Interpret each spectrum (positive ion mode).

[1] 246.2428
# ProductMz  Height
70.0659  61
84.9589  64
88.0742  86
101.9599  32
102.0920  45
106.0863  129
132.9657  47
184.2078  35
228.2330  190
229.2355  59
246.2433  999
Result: The ion is C14H32NO2+. This scan alone may not settle the call. Confidence 0.98. tR 4.6 min.
Peak assignments: 246.2433 C14H32NO2+ precursor; 228.2330 C14H30NO+ loss of H2O; 106.0863 C4H12NO2+; 102.0920 C5H12NO+; 70.0659 C4H8N+
Ranked candidates for C14H28O2 [M+NH4]+: Myristic acid, CCCCCCCCCCCCCC(=O)O: 0.25; other: 0.75

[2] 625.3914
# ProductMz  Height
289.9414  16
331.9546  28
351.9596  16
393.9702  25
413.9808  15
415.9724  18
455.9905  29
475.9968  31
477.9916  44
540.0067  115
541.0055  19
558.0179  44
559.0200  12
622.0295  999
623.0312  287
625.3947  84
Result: Ion formula probably C34H57O10+. This spectrum alone may not be enough to confirm it. Some main peaks are unassigned, so the spectrum may be mixed. tR 6.8 min.

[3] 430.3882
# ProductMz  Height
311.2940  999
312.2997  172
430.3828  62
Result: Ion formula probably C25H52NO4+. Confidence 0.80. tR 7.4 min.
Peak assignments: 311.2940 C20H39O2+
Ranked candidates: bis(2-hydroxyethyl)-methyl-(2-octadecanoyloxyethyl)azanium, CCCCCCCCCCCCCCCCCC(=O)OCC[N+](C)(CCO)CCO as [M]+: 0.23; 2-(2-prop-2-enoxyethoxy)ethyl octadecanoate, C=CCOCCOCCOC(=O)CCCCCCCCCCCCCCCCC as [M+NH4]+: 0.07; other: 0.70

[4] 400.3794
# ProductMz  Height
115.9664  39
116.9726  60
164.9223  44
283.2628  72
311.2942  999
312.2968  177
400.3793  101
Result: Ion formula probably C24H50NO3+. Confidence 0.86. tR 7.6 min.
Peak assignments: 400.3793 C24H50NO3+ precursor; 311.2942 C20H39O2+ loss of C4H11NO; 283.2628 C18H35O2+
Ranked candidates for C24H50NO3 [M]+: 2-hydroxyethyl-dimethyl-(2-octadecanoyloxyethyl)azanium, CCCCCCCCCCCCCCCCCC(=O)OCC[N+](C)(C)CCO: 0.45; other: 0.55

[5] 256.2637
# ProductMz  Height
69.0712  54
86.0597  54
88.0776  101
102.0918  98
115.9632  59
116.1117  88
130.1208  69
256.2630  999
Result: Likely formula C16H33NO ([M+H]+, ion C16H34NO+). tR 7.9 min.

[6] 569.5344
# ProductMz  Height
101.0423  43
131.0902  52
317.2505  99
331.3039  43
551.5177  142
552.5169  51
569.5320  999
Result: Reads as inorganic or metal-containing ion. This scan alone may not settle the call. Confidence 0.77. tR 8.5 min.

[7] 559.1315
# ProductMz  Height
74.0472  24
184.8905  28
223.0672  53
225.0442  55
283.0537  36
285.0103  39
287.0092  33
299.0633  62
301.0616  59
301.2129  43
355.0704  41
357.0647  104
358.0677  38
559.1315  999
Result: Reads as siloxane background ion. This scan alone may not settle the call. Confidence 0.93. tR 8.5 min.

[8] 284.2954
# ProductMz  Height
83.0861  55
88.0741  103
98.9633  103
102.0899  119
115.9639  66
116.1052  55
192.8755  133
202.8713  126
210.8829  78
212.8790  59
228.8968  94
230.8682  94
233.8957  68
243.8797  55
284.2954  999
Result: Reads as inorganic or metal-containing ion. Confidence 0.80. tR 8.6 min.

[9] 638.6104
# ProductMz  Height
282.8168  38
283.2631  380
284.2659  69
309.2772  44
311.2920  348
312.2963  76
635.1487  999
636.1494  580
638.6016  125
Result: Ion formula probably C40H80NO4+. This scan alone may not settle the call. Some main peaks are unassigned, so the spectrum may be mixed. tR 9.0 min.

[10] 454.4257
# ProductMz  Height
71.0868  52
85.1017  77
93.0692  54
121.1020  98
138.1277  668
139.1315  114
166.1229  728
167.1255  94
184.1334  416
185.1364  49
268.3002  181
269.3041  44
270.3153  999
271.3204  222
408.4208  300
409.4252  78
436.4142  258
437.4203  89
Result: Tentatively 10-(octadecylamino)-10-oxodecanoic acid, CCCCCCCCCCCCCCCCCCNC(=O)CCCCCCCCC(=O)O or a related isomer (C28H55NO3, [M+H]+). Likely class: Fatty Acyls. Confidence 0.69. tR 9.2 min.
Peak assignments: 436.4142 C28H54NO2+ loss of H2O; 408.4208 C27H54NO+ loss of CH2O2; 270.3153 C18H40N+; 268.3002 C18H38N+; 184.1334 C10H18NO2+; 166.1229 C10H16NO+; 138.1277 C9H16N+; 121.1020 C9H13+; 93.0692 C7H9+; 85.1017 C6H13+
Ranked candidates for C28H55NO3 [M+H]+: 10-(octadecylamino)-10-oxodecanoic acid, CCCCCCCCCCCCCCCCCCNC(=O)CCCCCCCCC(=O)O: 0.69; other: 0.31

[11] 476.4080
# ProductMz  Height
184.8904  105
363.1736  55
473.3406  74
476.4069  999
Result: The ion is C28H55NNaO3+. Another ion of the same compound would help confirm this. tR 9.2 min.

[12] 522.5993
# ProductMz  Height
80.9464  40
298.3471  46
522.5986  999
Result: Ion formula probably C36H76N+. Likely class: Organonitrogen compounds. Confidence 0.61. tR 9.5 min.
Peak assignments: 522.5986 C36H76N+ precursor; 298.3471 C20H44N+
Ranked candidates for C36H76N [M]+: hexadecyl-dimethyl-octadecylazanium, CCCCCCCCCCCCCCCCCC[N+](C)(C)CCCCCCCCCCCCCCCC: 0.17; diethyl(dihexadecyl)azanium, CCCCCCCCCCCCCCCC[N+](CC)(CC)CCCCCCCCCCCCCCCC: 0.04; other: 0.79

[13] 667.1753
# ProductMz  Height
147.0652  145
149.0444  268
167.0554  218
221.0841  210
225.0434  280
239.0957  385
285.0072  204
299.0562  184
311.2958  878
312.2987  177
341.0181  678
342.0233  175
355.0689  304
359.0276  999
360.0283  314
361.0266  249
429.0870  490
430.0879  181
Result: Reads as siloxane background ion. Confidence 0.95. tR 9.5 min.

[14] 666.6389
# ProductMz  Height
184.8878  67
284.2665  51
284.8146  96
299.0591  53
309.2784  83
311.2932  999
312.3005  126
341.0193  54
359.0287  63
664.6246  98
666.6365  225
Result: Ion formula probably C42H84NO4+. Confidence 0.64. tR 9.7 min.
Peak assignments: 666.6365 C42H84NO4+ precursor; 311.2932 C20H39O2+; 309.2784 C20H37O2+
Ranked candidates for C42H84NO4 [M]+: dimethylbis[2-(octadecanoyloxy)ethyl]azanium, CCCCCCCCCCCCCCCCCC(=O)OCC[N+](C)(C)CCOC(=O)CCCCCCCCCCCCCCCCC: 0.30; other: 0.70

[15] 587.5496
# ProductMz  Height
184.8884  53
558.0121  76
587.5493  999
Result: The ion is C36H72N2NaO2+. Another ion of the same compound would help confirm this. tR 9.8 min.

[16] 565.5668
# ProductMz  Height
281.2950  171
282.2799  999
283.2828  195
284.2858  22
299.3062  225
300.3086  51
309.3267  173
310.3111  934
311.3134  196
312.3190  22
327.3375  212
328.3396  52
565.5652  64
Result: [M+H]+ of C36H72N2O2; probably N-[2-(hexadecanoylamino)ethyl]octadecanamide, CCCCCCCCCCCCCCCCCC(=O)NCCNC(=O)CCCCCCCCCCCCCCC or a near isomer. Likely class: Fatty Acyls. Confidence 0.73. tR 10.0 min.
Peak assignments: 565.5652 C36H73N2O2+ precursor; 327.3375 C20H43N2O+; 310.3111 C20H40NO+; 309.3267 C20H41N2+; 299.3062 C18H39N2O+; 282.2799 C18H36NO+; 281.2950 C18H37N2+
Ranked candidates for C36H72N2O2 [M+H]+: N-[2-(hexadecanoylamino)ethyl]octadecanamide, CCCCCCCCCCCCCCCCCC(=O)NCCNC(=O)CCCCCCCCCCCCCCC: 0.73; other: 0.27

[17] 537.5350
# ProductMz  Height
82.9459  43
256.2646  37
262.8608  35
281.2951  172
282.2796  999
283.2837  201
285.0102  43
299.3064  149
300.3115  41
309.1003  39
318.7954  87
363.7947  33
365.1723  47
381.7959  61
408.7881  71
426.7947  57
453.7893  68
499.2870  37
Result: Tentatively N-[2-(hexadecanoylamino)ethyl]hexadecanamide, CCCCCCCCCCCCCCCC(=O)NCCNC(=O)CCCCCCCCCCCCCCC or a related isomer (C34H68N2O2, [M+H]+). Likely class: Fatty Acyls. Confidence 0.64. tR 10.1 min.
Peak assignments: 299.3064 C18H39N2O+; 282.2796 C18H36NO+; 281.2951 C18H37N2+
Ranked candidates for C34H68N2O2 [M+H]+: N-[2-(hexadecanoylamino)ethyl]hexadecanamide, CCCCCCCCCCCCCCCC(=O)NCCNC(=O)CCCCCCCCCCCCCCC: 0.64; other: 0.36

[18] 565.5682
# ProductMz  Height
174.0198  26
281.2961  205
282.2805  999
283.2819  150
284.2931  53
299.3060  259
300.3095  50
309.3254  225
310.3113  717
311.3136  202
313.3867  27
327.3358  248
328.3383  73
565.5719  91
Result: [M+H]+ of C36H72N2O2; probably N-[2-(hexadecanoylamino)ethyl]octadecanamide, CCCCCCCCCCCCCCCCCC(=O)NCCNC(=O)CCCCCCCCCCCCCCC or a near isomer. Likely class: Fatty Acyls. Confidence 0.73. tR 10.5 min.
Peak assignments: 565.5719 C36H73N2O2+ precursor; 327.3358 C20H43N2O+; 310.3113 C20H40NO+; 309.3254 C20H41N2+; 299.3060 C18H39N2O+; 282.2805 C18H36NO+; 281.2961 C18H37N2+
Ranked candidates for C36H72N2O2 [M+H]+: N-[2-(hexadecanoylamino)ethyl]octadecanamide, CCCCCCCCCCCCCCCCCC(=O)NCCNC(=O)CCCCCCCCCCCCCCC: 0.73; other: 0.27

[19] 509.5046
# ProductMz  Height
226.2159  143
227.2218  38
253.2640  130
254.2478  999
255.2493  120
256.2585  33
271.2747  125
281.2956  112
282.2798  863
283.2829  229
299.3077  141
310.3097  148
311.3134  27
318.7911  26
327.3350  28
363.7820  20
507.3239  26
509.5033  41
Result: Tentatively N-[2-(tetradecanoylamino)ethyl]hexadecanamide, CCCCCCCCCCCCCCCC(=O)NCCNC(=O)CCCCCCCCCCCCC or a related isomer (C32H64N2O2, [M+H]+). Likely class: Fatty Acyls. Confidence 0.50. tR 10.7 min.
Peak assignments: 509.5033 C32H65N2O2+ precursor; 310.3097 C20H40NO+; 282.2798 C18H36NO+; 281.2956 C18H37N2+; 271.2747 C16H35N2O+; 254.2478 C16H32NO+; 253.2640 C16H33N2+; 226.2159 C14H28NO+
Ranked candidates for C32H64N2O2 [M+H]+: N-[2-(tetradecanoylamino)ethyl]hexadecanamide, CCCCCCCCCCCCCCCC(=O)NCCNC(=O)CCCCCCCCCCCCC: 0.50; other: 0.50

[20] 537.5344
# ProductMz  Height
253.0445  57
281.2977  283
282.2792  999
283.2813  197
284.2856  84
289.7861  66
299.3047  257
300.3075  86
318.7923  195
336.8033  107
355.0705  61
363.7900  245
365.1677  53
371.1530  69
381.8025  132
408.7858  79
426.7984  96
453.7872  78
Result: Tentatively N-[2-(hexadecanoylamino)ethyl]hexadecanamide, CCCCCCCCCCCCCCCC(=O)NCCNC(=O)CCCCCCCCCCCCCCC or a related isomer (C34H68N2O2, [M+H]+). Likely class: Fatty Acyls. Confidence 0.64. tR 10.7 min.
Peak assignments: 299.3047 C18H39N2O+; 282.2792 C18H36NO+
Ranked candidates for C34H68N2O2 [M+H]+: N-[2-(hexadecanoylamino)ethyl]hexadecanamide, CCCCCCCCCCCCCCCC(=O)NCCNC(=O)CCCCCCCCCCCCCCC: 0.64; other: 0.36

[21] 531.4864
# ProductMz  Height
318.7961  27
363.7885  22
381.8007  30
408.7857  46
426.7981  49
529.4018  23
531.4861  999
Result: The ion is C32H64N2NaO2+. Another ion of the same compound would help confirm this. tR 10.7 min.

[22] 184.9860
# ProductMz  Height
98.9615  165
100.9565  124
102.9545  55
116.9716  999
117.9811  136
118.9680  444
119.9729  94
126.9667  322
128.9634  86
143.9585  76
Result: Reads as inorganic or metal-containing ion. Confidence 0.80. tR 10.9 min.

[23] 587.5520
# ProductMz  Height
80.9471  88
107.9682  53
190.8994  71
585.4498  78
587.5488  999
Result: Reads as inorganic or metal-containing ion. Confidence 0.65. tR 11.1 min.

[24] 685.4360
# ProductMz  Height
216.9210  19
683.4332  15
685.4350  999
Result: The ion is C42H63NaO4P+. Another ion of the same compound would help confirm this. tR 11.3 min.

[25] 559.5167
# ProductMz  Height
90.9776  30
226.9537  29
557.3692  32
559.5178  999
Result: Reads as inorganic or metal-containing ion. This scan alone may not settle the call. Confidence 0.78. tR 11.5 min.

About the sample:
Acquired on: maXis
This injection: run type: blank; method: C18 UHPLC, maXis Q-TOF, positive mode
Data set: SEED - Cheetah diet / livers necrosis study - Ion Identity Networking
Keywords: cheetah, liver, diet, food, fecal
